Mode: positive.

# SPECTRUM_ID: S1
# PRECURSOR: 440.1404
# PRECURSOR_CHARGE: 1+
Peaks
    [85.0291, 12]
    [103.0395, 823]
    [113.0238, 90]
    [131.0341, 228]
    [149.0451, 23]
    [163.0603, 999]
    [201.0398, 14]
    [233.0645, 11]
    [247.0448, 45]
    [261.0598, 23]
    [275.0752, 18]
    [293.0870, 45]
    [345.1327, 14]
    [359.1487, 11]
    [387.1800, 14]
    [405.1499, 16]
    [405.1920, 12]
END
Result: C16H26NO13+; most likely C16H22O13 as [M+NH4]+. No structure assigned. Estimated probability 0.87. Retention time: 4.0 min.
Peaks: 293.0870: C11H17O9+; 247.0448: C9H11O8+; 163.0603: C6H11O5+; 131.0341: C5H7O4+; 113.0238: C5H5O3+; 103.0395: C4H7O3+

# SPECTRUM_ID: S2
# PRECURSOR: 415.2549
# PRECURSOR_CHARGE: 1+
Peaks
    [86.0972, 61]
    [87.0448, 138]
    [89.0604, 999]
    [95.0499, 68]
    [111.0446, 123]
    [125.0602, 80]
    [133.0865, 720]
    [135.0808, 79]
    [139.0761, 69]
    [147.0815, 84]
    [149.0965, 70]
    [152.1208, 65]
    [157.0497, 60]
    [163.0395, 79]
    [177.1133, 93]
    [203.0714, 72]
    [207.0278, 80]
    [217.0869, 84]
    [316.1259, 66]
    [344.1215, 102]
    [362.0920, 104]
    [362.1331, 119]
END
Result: Likely Nonaethylene glycol, OCCOCCOCCOCCOCCOCCOCCOCCOCCO (C18H38O10, [M+H]+). Estimated probability 0.83. Retention time: 3.0 min.
Peaks: 217.0869: C13H13O3+; 203.0714: C12H11O3+; 177.1133: C8H17O4+ (*CCOCCOCCOCCO); 163.0395: C9H7O3+; 157.0497: C7H9O4+; 149.0965: C10H13O+; 147.0815: C10H11O+; 139.0761: C8H11O2+; 135.0808: C9H11O+; 133.0865: C6H13O3+ (*CCOCCOCCO); 125.0602: C7H9O2+; 111.0446: C6H7O2+; 95.0499: C6H7O+; 89.0604: C4H9O2+ (*CCOCCO); 87.0448: C4H7O2+
Candidates for C18H38O10 [M+H]+, with the chance of each: Nonaethylene glycol, OCCOCCOCCOCCOCCOCCOCCOCCOCCO, p=83%; none of these, p=17%

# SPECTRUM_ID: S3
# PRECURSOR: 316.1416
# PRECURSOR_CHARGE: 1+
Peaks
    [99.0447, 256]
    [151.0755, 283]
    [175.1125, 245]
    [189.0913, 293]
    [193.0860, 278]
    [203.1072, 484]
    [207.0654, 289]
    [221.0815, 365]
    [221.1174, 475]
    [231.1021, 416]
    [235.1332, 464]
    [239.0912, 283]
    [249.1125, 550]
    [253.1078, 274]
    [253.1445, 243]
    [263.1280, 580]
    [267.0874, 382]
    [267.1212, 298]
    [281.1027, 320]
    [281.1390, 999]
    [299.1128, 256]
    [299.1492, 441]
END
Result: Likely calcium adduct ion: CaC11H27NO5Na+. Estimated probability 0.64. Retention time: 3.8 min.

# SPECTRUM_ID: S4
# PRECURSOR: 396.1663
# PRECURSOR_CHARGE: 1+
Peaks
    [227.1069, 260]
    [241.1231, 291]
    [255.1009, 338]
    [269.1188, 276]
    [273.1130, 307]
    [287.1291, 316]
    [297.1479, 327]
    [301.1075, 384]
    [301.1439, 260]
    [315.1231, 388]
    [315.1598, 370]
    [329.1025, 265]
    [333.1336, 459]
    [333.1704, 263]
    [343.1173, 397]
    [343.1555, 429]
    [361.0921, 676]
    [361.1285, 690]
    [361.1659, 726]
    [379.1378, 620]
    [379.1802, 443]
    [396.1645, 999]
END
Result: C19H26NO8+; most likely C19H22O8 as [M+NH4]+. No structure assigned. Estimated probability 0.85. Retention time: 3.6 min.
Peaks: 396.1645: C19H26NO8+ (precursor); 379.1378: C19H23O8+ (NH3 lost); 361.1285: C19H21O7+ (H2O + NH3 lost); 343.1173: C19H19O6+ (2 H2O + NH3 lost); 333.1336: C18H21O6+ (CH5NO2 lost); 329.1025: C18H17O6+ (CH9NO2 lost); 315.1231: C18H19O5+ (CH7NO3 lost); 301.1439: C18H21O4+ (CH5NO4 lost); 301.1075: C17H17O5+ (C2H9NO3 lost); 287.1291: C17H19O4+; 273.1130: C16H17O4+; 269.1188: C17H17O3+; 255.1009: C16H15O3+; 241.1231: C16H17O2+; 227.1069: C15H15O2+

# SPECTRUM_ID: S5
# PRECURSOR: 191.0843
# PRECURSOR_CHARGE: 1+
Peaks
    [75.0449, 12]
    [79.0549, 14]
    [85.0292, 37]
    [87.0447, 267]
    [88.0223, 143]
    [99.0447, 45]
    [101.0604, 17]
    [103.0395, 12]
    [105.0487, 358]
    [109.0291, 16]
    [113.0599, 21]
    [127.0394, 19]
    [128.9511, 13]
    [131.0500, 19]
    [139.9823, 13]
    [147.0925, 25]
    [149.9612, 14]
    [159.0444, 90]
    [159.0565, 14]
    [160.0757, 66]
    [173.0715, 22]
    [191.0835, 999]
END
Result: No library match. Formula candidates: C7H15N2O2S+, score 0.69. The first would be C7H14N2O2S as [M+H]+. Assuming C7H15N2O2S+: main product ions: 113.0599 C6H9O2+, 105.0487 C3H9N2S+, 101.0604 C5H9O2+, 99.0447 C5H7O2+, 88.0223 C3H6NS+, 87.0447 C4H7O2+, 85.0292 C4H5O2+. Retention time: 1.0 min.

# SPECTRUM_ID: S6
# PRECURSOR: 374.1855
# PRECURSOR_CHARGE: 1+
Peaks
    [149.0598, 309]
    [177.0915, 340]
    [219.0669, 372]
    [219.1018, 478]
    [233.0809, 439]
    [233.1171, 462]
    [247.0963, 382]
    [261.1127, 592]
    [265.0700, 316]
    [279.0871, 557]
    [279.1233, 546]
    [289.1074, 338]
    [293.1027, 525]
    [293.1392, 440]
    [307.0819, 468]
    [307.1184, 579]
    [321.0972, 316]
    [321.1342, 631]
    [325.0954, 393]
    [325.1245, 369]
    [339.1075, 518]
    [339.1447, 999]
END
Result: Reads as metal adduct ion. Estimated probability 0.68. Retention time: 3.7 min.

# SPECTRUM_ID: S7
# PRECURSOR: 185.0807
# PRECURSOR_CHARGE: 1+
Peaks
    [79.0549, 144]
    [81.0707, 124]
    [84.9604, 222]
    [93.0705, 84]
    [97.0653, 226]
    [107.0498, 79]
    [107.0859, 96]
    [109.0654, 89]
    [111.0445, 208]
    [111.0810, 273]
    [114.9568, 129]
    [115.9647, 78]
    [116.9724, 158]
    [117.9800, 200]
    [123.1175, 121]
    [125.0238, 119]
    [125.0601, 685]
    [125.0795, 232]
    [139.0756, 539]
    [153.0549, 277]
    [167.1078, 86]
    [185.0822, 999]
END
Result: C9H13O4+; most likely C9H12O4 as [M+H]+. No structure assigned. Estimated probability 0.71. Retention time: 3.1 min.
Peaks: 185.0822: C9H13O4+ (precursor); 153.0549: C8H9O3+ (CH4O lost); 139.0756: C8H11O2+ (CH2O2 lost); 125.0601: C7H9O2+ (C2H4O2 lost); 125.0238: C6H5O3+ (C3H8O lost); 111.0810: C7H11O+ (C2H2O3 lost); 111.0445: C6H7O2+ (C3H6O2 lost); 109.0654: C7H9O+ (C2H4O3 lost); 107.0859: C8H11+ (CH2O4 lost); 107.0498: C7H7O+ (C2H6O3 lost); 97.0653: C6H9O+ (C3H4O3 lost); 93.0705: C7H9+ (C2H4O4 lost); 81.0707: C6H9+; 79.0549: C6H7+
Candidates for C9H12O4 [M+H]+, with the chance of each: Xylapyrone F, COc1cc(CCCO)oc(=O)c1, p=6%; 5-(1-hydroxypropan-2-yl)-4-methoxypyran-2-one, COc1cc(=O)occ1C(C)CO, p=6%; nigrosporione A, COC1=CC(=O)C2(C)COC(O)C12, p=5%; none of these, p=83%

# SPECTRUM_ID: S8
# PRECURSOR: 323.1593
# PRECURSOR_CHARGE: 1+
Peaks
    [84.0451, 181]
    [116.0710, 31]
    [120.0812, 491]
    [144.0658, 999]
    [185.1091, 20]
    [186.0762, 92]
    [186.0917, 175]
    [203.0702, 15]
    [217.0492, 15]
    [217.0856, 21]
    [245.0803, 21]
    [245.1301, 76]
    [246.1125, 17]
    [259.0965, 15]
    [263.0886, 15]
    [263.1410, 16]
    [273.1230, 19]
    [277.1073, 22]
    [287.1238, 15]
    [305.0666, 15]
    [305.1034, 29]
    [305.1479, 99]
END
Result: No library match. Formula candidates: C16H23N2O5+, score 0.52. The first would be C16H22N2O5 as [M+H]+. Assuming C16H23N2O5+: main product ions: 245.1301 C14H17N2O2+, 186.0917 C12H12NO+, 186.0762 C8H12NO4+, 144.0658 C6H10NO3+, 120.0812 C8H10N+, 84.0451 C4H6NO+. Losses from the precursor: C8H13NO5 to 120.0812. Retention time: 3.2 min.

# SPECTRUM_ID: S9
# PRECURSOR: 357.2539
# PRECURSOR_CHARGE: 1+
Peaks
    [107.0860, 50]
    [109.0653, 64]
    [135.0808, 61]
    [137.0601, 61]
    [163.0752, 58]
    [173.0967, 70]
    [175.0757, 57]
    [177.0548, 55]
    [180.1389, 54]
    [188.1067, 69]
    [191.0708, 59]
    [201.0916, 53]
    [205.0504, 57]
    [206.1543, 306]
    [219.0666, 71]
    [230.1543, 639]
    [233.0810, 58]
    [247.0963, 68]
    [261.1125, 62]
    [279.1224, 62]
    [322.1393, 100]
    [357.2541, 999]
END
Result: Tentative composition C22H33N2O2+. Estimated probability 0.59. Retention time: 3.6 min.
Peaks: 357.2541: C22H33N2O2+ (precursor); 230.1543: C15H20NO+; 206.1543: C13H20NO+; 201.0916: C13H13O2+; 188.1067: C12H14NO+; 180.1389: C11H18NO+; 175.0757: C11H11O2+; 173.0967: C12H13O+; 163.0752: C10H11O2+; 137.0601: C8H9O2+; 135.0808: C9H11O+; 109.0653: C7H9O+; 107.0860: C8H11+

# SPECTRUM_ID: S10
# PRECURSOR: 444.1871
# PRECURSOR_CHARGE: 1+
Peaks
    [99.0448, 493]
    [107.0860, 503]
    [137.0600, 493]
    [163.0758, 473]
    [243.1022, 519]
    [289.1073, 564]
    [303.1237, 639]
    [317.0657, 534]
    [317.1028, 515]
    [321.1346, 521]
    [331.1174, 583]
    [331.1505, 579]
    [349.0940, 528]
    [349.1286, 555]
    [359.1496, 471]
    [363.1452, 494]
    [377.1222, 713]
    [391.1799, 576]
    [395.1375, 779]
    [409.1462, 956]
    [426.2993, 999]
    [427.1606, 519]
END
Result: Tentative composition C20H30NO10+. This scan alone may not settle the call. Estimated probability 0.86. Retention time: 3.9 min.
Peaks: 427.1606: C20H27O10+ (NH3 lost); 395.1375: C19H23O9+ (CH7NO lost); 377.1222: C19H21O8+ (CH9NO2 lost); 363.1452: C19H23O7+ (CH7NO3 lost); 349.1286: C18H21O7+ (C2H9NO3 lost); 349.0940: C17H17O8+ (C3H13NO2 lost); 331.1174: C18H19O6+; 321.1346: C17H21O6+; 317.1028: C17H17O6+; 303.1237: C17H19O5+; 243.1022: C15H15O3+; 163.0758: C10H11O2+; 137.0600: C8H9O2+; 107.0860: C8H11+; 99.0448: C5H7O2+

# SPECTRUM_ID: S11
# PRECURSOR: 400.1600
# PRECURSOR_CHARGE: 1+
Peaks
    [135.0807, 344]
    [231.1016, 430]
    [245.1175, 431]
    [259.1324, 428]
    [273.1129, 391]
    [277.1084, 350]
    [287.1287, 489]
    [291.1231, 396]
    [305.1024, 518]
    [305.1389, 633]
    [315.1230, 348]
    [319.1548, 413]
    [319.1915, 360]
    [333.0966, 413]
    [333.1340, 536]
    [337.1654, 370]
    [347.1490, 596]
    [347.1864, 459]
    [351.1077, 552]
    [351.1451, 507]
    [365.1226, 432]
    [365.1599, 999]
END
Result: Tentative composition C18H26NO9+. This scan alone may not settle the call. Estimated probability 0.72. Retention time: 4.0 min.
Peaks: 365.1226: C18H21O8+ (H2O + NH3 lost); 351.1077: C17H19O8+ (CH7NO lost); 333.0966: C17H17O7+ (CH9NO2 lost); 305.1389: C17H21O5+ (CH5NO4 lost); 305.1024: C16H17O6+ (C2H9NO3 lost); 291.1231: C16H19O5+; 287.1287: C17H19O4+; 277.1084: C15H17O5+; 273.1129: C16H17O4+; 259.1324: C16H19O3+; 245.1175: C15H17O3+; 231.1016: C14H15O3+; 135.0807: C9H11O+

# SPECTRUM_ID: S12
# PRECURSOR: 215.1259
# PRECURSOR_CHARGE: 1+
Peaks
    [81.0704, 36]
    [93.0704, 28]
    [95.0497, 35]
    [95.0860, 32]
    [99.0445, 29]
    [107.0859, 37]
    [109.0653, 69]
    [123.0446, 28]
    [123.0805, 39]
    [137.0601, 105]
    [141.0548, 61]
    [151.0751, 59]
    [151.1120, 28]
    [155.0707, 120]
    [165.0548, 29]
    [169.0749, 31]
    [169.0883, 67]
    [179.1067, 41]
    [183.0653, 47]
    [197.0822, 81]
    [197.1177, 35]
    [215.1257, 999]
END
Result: Ion formula C9H20NaO4+; adduct and structure open. Another ion of the same compound would help confirm this. Retention time: 2.9 min.

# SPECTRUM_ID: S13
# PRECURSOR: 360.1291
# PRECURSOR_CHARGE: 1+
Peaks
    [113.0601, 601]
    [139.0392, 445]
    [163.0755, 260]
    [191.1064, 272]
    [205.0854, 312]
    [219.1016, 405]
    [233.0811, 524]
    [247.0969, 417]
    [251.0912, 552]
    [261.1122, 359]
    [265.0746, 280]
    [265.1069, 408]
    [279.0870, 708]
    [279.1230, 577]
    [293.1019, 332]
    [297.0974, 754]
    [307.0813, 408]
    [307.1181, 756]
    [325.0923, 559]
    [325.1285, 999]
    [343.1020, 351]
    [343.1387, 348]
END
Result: Reads as metal adduct ion. Estimated probability 0.60. Retention time: 3.3 min.

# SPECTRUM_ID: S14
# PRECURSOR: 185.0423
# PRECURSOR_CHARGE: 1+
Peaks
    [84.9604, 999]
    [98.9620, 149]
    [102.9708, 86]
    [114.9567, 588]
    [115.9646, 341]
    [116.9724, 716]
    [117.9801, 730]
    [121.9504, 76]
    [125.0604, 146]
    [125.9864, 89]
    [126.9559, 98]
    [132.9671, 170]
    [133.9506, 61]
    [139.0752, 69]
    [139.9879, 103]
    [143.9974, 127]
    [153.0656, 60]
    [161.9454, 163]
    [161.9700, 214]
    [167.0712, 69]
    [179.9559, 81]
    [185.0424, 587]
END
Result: Reads as inorganic or metal-containing ion. Estimated probability 0.80. Retention time: 1.7 min.

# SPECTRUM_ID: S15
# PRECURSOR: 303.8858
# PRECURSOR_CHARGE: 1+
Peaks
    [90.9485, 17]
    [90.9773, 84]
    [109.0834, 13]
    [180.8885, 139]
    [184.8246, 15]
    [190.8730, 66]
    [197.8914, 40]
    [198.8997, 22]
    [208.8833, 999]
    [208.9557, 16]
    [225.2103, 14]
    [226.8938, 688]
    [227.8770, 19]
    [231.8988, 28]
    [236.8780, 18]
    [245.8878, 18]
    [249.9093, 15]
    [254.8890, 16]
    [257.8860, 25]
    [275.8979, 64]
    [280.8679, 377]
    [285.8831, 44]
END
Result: Reads as inorganic or metal-containing ion. Estimated probability 0.80. Retention time: 0.6 min.

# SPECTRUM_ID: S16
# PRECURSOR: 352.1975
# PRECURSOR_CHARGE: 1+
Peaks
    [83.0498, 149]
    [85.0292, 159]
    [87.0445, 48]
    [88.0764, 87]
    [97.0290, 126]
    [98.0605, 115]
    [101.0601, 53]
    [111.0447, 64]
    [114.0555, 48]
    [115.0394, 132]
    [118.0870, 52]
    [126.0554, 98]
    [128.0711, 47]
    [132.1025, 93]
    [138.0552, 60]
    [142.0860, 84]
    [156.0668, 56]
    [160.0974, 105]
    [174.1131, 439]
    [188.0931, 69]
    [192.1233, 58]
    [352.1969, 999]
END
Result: Tentative composition C15H30NO8+. This scan alone may not settle the call. Estimated probability 0.74. Retention time: 0.7 min.
Peaks: 352.1969: C15H30NO8+ (precursor); 192.1233: C8H18NO4+; 188.0931: C8H14NO4+; 174.1131: C8H16NO3+; 160.0974: C7H14NO3+; 156.0668: C7H10NO3+; 142.0860: C7H12NO2+; 138.0552: C7H8NO2+; 132.1025: C6H14NO2+; 128.0711: C6H10NO2+; 126.0554: C6H8NO2+; 118.0870: C5H12NO2+; 115.0394: C5H7O3+; 114.0555: C5H8NO2+; 111.0447: C6H7O2+; 101.0601: C5H9O2+; 98.0605: C5H8NO+; 97.0290: C5H5O2+; 88.0764: C4H10NO+; 87.0445: C4H7O2+; 85.0292: C4H5O2+; 83.0498: C5H7O+

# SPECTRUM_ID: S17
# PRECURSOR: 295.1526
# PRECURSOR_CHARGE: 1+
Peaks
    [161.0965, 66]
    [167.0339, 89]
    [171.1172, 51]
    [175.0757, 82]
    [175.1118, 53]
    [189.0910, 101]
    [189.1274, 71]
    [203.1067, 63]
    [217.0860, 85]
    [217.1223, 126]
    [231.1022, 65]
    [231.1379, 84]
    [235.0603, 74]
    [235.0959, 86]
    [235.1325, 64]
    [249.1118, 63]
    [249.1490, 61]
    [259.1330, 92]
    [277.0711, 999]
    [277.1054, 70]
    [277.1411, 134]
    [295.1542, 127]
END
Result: Ion formula C16H23O5+; adduct and structure open. This scan alone may not settle the call. Much of the strong signal is not assigned to this ion. Retention time: 3.6 min.

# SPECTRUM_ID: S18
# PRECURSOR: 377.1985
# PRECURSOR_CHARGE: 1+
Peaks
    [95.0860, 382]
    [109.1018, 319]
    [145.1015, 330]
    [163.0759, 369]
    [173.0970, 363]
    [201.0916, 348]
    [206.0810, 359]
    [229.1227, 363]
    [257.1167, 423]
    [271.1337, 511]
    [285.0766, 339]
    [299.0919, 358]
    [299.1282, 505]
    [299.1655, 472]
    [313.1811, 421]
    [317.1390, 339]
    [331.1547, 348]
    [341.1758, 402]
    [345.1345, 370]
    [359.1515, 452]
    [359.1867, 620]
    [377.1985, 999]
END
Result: Tentative composition C21H29O6+. This scan alone may not settle the call. Estimated probability 0.75. Retention time: 4.2 min.
Peaks: 377.1985: C21H29O6+ (precursor); 359.1867: C21H27O5+ (H2O lost); 341.1758: C21H25O4+ (2 H2O lost); 331.1547: C19H23O5+ (C2H6O lost); 317.1390: C18H21O5+ (C3H8O lost); 313.1811: C20H25O3+ (CH2O2 + H2O lost); 299.1655: C19H23O3+ (C2H6O3 lost); 299.1282: C18H19O4+ (C3H10O2 lost); 271.1337: C17H19O3+; 257.1167: C16H17O3+; 229.1227: C15H17O2+; 201.0916: C13H13O2+; 173.0970: C12H13O+; 163.0759: C10H11O2+; 145.1015: C11H13+; 109.1018: C8H13+; 95.0860: C7H11+

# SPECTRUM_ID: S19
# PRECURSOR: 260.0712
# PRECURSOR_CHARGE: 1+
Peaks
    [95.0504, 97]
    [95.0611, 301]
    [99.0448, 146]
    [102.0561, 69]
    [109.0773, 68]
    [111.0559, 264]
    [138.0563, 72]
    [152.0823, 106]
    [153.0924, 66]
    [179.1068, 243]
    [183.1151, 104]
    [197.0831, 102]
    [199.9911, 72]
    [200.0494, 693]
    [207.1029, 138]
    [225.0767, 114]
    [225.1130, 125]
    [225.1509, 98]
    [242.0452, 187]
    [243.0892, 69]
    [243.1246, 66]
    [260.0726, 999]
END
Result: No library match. No formula scored well. Losses from the precursor: C2H4O2 to 200.0494. Small ions: 138.0563 C7H8NO2+, 111.0559 C5H7N2O+, 109.0773 C6H9N2+, 102.0561 C4H8NO2+, 95.0611 C5H7N2+, 95.0504 C6H7O+. Retention time: 2.9 min.

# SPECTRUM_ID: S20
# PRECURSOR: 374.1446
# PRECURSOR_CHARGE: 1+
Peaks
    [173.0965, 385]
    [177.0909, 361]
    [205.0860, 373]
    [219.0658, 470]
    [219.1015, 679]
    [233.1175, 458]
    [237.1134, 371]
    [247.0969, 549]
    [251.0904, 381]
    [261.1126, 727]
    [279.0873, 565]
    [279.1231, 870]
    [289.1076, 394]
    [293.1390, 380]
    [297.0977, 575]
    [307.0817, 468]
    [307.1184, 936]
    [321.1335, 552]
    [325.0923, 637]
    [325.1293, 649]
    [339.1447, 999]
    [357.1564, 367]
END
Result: Tentative composition C16H24NO9+. This scan alone may not settle the call. Estimated probability 0.73. Retention time: 3.8 min.
Peaks: 325.0923: C15H17O8+ (CH7NO lost); 307.0817: C15H15O7+ (CH9NO2 lost); 297.0977: C14H17O7+ (C2H7NO2 lost); 279.1231: C15H19O5+ (CH5NO4 lost); 279.0873: C14H15O6+ (C2H9NO3 lost); 261.1126: C15H17O4+; 251.0904: C13H15O5+; 247.0969: C14H15O4+; 237.1134: C13H17O4+; 233.1175: C14H17O3+; 219.1015: C13H15O3+; 205.0860: C12H13O3+; 177.0909: C11H13O2+; 173.0965: C12H13O+

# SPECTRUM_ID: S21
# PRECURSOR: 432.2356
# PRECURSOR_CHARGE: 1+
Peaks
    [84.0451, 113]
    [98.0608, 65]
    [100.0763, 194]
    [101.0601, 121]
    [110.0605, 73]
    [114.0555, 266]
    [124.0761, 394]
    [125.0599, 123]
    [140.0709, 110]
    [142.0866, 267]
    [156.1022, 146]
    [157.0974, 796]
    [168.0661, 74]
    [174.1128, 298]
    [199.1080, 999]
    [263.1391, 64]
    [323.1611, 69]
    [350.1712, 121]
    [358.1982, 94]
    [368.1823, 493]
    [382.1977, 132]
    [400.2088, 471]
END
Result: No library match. Formula candidates: C19H34N3O8+, score 0.12. Losses from the precursor: CH4O to 400.2088. Small ions: 114.0555 C5H8NO2+, 84.0451 C4H6NO+. Retention time: 2.8 min.

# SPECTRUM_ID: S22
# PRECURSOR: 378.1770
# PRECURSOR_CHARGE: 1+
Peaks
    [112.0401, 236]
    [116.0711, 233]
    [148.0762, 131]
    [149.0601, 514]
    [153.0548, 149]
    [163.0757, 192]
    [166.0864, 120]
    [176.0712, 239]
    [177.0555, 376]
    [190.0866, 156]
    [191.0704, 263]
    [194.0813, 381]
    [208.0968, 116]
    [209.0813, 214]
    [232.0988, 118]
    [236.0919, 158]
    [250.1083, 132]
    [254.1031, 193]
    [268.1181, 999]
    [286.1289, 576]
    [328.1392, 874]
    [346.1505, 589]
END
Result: Likely calcium adduct ion: CaC13H33NO7Na+. Estimated probability 0.51. Retention time: 0.8 min.

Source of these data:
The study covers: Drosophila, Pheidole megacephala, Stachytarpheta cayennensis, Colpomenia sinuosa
Acquired on: Q Exactive
Extract: methanol (100%)
Method: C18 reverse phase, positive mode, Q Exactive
Material: seawater dissolved organic matter
Latitude and longitude as deposited: 21.62 N, 158.01 W
Project: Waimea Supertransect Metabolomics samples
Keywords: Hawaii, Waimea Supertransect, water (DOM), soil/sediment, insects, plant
